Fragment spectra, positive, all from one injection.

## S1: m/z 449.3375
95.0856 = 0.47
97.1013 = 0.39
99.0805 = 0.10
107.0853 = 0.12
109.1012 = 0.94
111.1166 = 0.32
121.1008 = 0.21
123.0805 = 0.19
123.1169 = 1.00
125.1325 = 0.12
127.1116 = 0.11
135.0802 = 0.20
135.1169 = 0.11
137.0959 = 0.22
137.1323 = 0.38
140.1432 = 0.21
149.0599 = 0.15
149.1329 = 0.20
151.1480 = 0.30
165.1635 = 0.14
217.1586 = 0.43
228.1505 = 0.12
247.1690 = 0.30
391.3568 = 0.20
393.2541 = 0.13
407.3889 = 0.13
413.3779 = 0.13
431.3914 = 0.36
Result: By mass alone: 165.1635 C12H21+, 151.1480 C11H19+, 149.1329 C11H17+, 140.1432 C9H18N+, 137.1323 C10H17+, 135.1169 C10H15+, 125.1325 C9H17+, 123.1169 C9H15+, 121.1008 C9H13+, 111.1166 C8H15+, 109.1012 C8H13+, 107.0853 C8H11+, 97.1013 C7H13+, 95.0856 C7H11+. Tentative formulas, best first: C26H45N2O4+, score 0.42. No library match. Elutes at 33.6 min.

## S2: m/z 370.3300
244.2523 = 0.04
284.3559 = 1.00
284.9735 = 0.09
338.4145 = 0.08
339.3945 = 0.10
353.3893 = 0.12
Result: Best ion formula, uncertain: C22H44NO3+. This scan alone may not settle the call. Some main peaks are unassigned, so the spectrum may be mixed. Elutes at 33.6 min.

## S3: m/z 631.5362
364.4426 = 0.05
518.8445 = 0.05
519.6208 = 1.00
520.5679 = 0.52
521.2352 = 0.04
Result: Likely inorganic or metal-containing ion. This scan alone may not settle the call. Confidence 0.77. Elutes at 33.7 min.

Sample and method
Organism: Homo sapiens
Instrument: LTQ Orbitrap Velos
Treatment: mock infection
Method: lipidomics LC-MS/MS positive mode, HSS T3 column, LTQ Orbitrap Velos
Material: primary human airway epithelial cells
Time: 24 h
Title: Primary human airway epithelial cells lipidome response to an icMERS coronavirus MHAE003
